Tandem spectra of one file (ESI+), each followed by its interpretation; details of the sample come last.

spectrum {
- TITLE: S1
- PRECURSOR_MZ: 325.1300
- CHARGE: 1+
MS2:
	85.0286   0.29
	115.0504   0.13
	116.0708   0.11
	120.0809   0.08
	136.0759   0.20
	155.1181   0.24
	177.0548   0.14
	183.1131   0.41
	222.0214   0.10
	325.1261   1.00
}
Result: Tentative formulas, best first: C17H17N4O3+ (score 0.60, explains 76%); C15H22N2O4P+ (score 0.12, explains 76%). If right, neutral C17H16N4O3, [M+H]+. Under C17H17N4O3+: assigned ions: 177.0548 C10H9O3+, 136.0759 C8H10NO+, 120.0809 C8H10N+, 116.0708 C5H10NO2+, 115.0504 C4H7N2O2+, 85.0286 C4H5O2+. Observed at 2.0 min.

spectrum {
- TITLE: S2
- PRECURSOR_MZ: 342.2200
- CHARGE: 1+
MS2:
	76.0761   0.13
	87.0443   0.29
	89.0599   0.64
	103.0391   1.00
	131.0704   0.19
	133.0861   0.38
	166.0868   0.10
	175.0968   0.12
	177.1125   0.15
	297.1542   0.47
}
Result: Fragments with one fitting formula: 103.0391 C4H7O3+, 89.0599 C4H9O2+, 87.0443 C4H7O2+, 76.0761 C3H10NO+. Often a marker: 89.0599 (polyethylene glycol unit); isomers are possible. Observed at 1.6 min.

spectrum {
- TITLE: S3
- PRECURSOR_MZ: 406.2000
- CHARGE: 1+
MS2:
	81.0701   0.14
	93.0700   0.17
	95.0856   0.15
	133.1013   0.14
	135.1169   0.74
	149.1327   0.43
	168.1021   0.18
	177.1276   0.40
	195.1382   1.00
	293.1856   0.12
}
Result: Tentative formulas, best first: C25H28NO4+ (score 0.19, explains 96%). Fragments with one fitting formula: 149.1327 C11H17+, 135.1169 C10H15+, 133.1013 C10H13+, 95.0856 C7H11+, 93.0700 C7H9+, 81.0701 C6H9+. Observed at 2.8 min.

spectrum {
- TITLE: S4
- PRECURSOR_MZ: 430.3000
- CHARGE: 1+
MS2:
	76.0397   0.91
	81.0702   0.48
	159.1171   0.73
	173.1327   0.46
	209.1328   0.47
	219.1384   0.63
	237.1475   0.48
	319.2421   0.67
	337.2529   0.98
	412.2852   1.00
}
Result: Fragments with one fitting formula: 173.1327 C13H17+, 159.1171 C12H15+, 81.0702 C6H9+, 76.0397 C2H6NO2+. Observed at 3.3 min.

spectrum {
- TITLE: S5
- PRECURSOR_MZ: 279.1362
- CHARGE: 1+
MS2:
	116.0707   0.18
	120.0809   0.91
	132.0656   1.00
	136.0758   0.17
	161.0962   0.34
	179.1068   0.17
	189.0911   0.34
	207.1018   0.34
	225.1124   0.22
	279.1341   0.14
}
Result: Fragments with one fitting formula: 132.0656 C5H10NO3+, 120.0809 C8H10N+, 116.0707 C5H10NO2+. Often a marker: 120.0809 (phenylalanine immonium); isomers are possible. Observed at 1.1 min.

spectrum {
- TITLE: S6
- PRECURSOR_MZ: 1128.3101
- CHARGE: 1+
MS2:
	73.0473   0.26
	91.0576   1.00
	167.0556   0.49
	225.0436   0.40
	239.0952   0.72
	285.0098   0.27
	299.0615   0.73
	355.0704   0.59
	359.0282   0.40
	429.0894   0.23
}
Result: Likely siloxane background ion. Observed at 7.3 min.

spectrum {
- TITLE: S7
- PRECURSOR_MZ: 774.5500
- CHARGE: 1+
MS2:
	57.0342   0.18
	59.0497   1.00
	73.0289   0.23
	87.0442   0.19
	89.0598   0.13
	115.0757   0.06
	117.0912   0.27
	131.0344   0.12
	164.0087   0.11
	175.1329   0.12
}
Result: Fragments with one fitting formula: 115.0757 C6H11O2+, 89.0598 C4H9O2+, 87.0442 C4H7O2+, 73.0289 C3H5O2+, 59.0497 C3H7O+, 57.0342 C3H5O+. Observed at 6.4 min.

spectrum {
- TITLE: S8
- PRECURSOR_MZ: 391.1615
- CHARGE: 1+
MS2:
	100.0394   0.14 (C4H6NO2+)
	146.0602   0.11 (C9H8NO+)
	149.0236   0.19 (C8H5O3+)
	159.0766   0.15 (C6H11N2O3+)
	159.0916   0.36 (C10H11N2+)
	181.0863   0.11 (C10H13O3+)
	187.0714   0.12 (C7H11N2O4+)
	188.0708   1.00 (C11H10NO2+)
	205.0976   0.49 (C11H13N2O2+)
	262.1187   0.12 (C13H16N3O3+)
}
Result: Ion C18H23N4O6+, likely [M+H]+ of C18H22N4O6; structure open. Observed at 2.1 min.
Ranked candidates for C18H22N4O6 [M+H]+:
NC(CCC(=O)O)C(=O)NCC(=O)NC(Cc1c[nH]c2ccccc12)C(=O)O (17%)
CC(N)C(=O)NC(CC(=O)O)C(=O)NC(Cc1c[nH]c2ccccc12)C(=O)O (6%)
NC(CCC(=O)NCC(=O)NC(Cc1c[nH]c2ccccc12)C(=O)O)C(=O)O (in silico) (5%)
CC(NC(=O)C(N)CC(=O)O)C(=O)NC(Cc1c[nH]c2ccccc12)C(=O)O (5%)
NCC(=O)NC(CCC(=O)O)C(=O)NC(Cc1c[nH]c2ccccc12)C(=O)O (4%)
other (63%)

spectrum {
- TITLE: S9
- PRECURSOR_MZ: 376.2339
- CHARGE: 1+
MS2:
	153.0913   0.26 (C9H13O2+)
	167.1069   0.70 (C10H15O2+)
	189.1124   0.30 (C9H17O4+)
	241.1591   0.29 (C17H21O+)
	259.1694   1.00 (C17H23O2+)
	277.1798   0.73 (C17H25O3+ loss of CH9NO4)
	287.1640   0.35 (C18H23O3+ loss of H11NO4)
	295.1906   0.50 (C17H27O4+ loss of CH7NO3)
	305.1746   0.61 (C18H25O4+ loss of H9NO3)
	323.1858   0.51 (C18H27O5+ loss of 2 H2O + NH3)
}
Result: Ion C18H34NO7+, likely [M+NH4]+ of C18H30O7; structure open. A better scan would help confirm this. Observed at 3.3 min.

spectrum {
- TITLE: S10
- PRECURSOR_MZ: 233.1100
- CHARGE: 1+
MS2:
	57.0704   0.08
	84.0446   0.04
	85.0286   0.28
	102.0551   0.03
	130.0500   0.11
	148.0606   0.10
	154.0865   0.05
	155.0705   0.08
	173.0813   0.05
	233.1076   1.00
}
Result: No confident match or formula. Observed at 1.2 min.

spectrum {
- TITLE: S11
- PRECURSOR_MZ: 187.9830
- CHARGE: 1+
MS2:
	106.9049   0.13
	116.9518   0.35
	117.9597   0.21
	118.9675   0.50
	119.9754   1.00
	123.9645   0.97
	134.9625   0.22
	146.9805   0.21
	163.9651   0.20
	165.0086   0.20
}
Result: Likely inorganic or metal-containing ion. Observed at 6.3 min.

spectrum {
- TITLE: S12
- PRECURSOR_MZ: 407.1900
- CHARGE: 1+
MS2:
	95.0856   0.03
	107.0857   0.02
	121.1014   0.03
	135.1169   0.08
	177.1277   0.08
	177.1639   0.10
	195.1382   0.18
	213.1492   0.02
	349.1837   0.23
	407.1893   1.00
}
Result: Tentative formulas, best first: C22H31O5S+ (score 0.26, explains 97%). Fragments with one fitting formula: 135.1169 C10H15+, 121.1014 C9H13+, 107.0857 C8H11+, 95.0856 C7H11+. Observed at 1.9 min.

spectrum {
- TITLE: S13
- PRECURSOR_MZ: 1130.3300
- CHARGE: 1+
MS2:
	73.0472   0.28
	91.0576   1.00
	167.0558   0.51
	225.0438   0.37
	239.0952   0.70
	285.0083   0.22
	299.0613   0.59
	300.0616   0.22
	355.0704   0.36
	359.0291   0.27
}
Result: Likely siloxane background ion. Observed at 7.1 min.

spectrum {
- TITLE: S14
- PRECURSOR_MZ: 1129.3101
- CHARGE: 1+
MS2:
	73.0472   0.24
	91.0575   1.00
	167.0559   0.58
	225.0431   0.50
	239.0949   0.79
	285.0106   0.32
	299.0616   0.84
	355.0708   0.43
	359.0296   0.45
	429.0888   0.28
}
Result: Likely siloxane background ion. Observed at 6.4 min.

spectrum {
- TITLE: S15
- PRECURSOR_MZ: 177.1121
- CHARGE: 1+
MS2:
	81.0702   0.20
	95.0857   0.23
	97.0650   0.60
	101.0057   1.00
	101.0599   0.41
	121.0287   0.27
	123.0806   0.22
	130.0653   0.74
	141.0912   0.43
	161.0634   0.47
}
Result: Mass differences fit 2 H2O to 141.0912, 3 H2O to 123.0806. Fragments with one fitting formula: 130.0653 C9H8N+. Often a marker: 130.0653 (indole methylene); isomers are possible. Observed at 0.8 min.

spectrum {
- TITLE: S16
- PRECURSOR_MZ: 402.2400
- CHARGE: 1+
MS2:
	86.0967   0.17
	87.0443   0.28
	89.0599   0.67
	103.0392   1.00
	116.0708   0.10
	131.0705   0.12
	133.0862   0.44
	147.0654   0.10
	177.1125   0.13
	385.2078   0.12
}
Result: Tentative formulas, best first: C20H37NO5P+ (score 0.11, explains 90%). Fragments with one fitting formula: 116.0708 C5H10NO2+, 103.0392 C4H7O3+, 89.0599 C4H9O2+, 87.0443 C4H7O2+, 86.0967 C5H12N+. Often a marker: 89.0599 (polyethylene glycol unit), 86.0967 (leucine or isoleucine immonium); isomers are possible. Observed at 1.9 min.

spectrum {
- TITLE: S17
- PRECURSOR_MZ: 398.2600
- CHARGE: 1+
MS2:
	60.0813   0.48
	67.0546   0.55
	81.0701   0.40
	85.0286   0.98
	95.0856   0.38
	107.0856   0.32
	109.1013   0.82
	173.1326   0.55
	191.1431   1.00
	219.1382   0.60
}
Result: Fragments with one fitting formula: 173.1326 C13H17+, 109.1013 C8H13+, 107.0856 C8H11+, 95.0856 C7H11+, 85.0286 C4H5O2+, 81.0701 C6H9+, 67.0546 C5H7+, 60.0813 C3H10N+. Often a marker: 85.0286 (the acylcarnitine marker); isomers are possible. Observed at 3.9 min.

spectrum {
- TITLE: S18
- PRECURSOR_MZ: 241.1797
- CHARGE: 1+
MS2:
	81.0701   0.38 (C6H9+)
	93.0700   0.52 (C7H9+)
	95.0856   0.50 (C7H11+)
	107.0856   0.35 (C8H11+)
	121.1013   0.70 (C9H13+)
	135.1169   0.34 (C10H15+)
	159.1171   0.88 (C12H15+ loss of C2H10O3)
	177.1276   0.68 (C12H17O+ loss of C2H8O2)
	177.1637   0.38 (C13H21+ loss of CH2O2 + H2O)
	205.1226   1.00
}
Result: Ion C14H25O3+, likely [M+H]+ of C14H24O3; structure open. Observed at 3.8 min.

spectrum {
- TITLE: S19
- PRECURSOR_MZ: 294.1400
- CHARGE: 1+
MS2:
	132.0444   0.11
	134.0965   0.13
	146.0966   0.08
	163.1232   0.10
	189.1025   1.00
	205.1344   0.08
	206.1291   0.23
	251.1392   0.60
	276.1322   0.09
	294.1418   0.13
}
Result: Fragments with one fitting formula: 163.1232 C10H15N2+. Observed at 2.2 min.

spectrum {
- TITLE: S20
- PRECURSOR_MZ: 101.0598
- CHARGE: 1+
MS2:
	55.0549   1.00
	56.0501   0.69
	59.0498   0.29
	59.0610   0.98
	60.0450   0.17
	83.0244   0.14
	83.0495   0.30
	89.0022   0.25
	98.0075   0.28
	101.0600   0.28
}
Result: Ion C5H9O2+, likely [M+H]+ of C5H8O2; structure open. Some main peaks are unassigned, so the spectrum may be mixed. Observed at 9.0 min.

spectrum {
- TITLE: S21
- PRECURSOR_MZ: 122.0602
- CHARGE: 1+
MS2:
	56.9654   0.25
	70.0130   0.12
	79.0182   1.00 (C5H3O+ loss of C2H5N)
	79.0546   0.33 (C6H7+ loss of HNCO)
	88.0234   0.67
	95.0493   0.08 (C6H7O+ loss of HCN)
	97.0079   0.05
	105.0337   0.45 (C7H5O+ loss of NH3)
	122.0602   0.44 (C7H8NO+ precursor)
}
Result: Ion formula C7H8NO+; adduct and structure open. Class: Benzene and substituted derivatives. A better scan would help confirm this. Observed at 8.5 min.

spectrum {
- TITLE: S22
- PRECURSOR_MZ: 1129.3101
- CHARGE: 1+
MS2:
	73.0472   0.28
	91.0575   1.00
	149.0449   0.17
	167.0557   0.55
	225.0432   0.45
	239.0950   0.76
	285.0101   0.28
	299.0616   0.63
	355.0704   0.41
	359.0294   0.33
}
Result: Likely siloxane background ion. Observed at 6.8 min.

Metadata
Source: Homo sapiens
MS platform: Q Exactive
Preparation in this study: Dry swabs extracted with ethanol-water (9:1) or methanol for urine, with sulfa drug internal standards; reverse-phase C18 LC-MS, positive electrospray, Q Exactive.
Material: urine
Clinical group: healthy
Method: C18 positive ESI, Q Exactive
Extract: methanol
Study: Amerindians UrbanizationGradient
Accession: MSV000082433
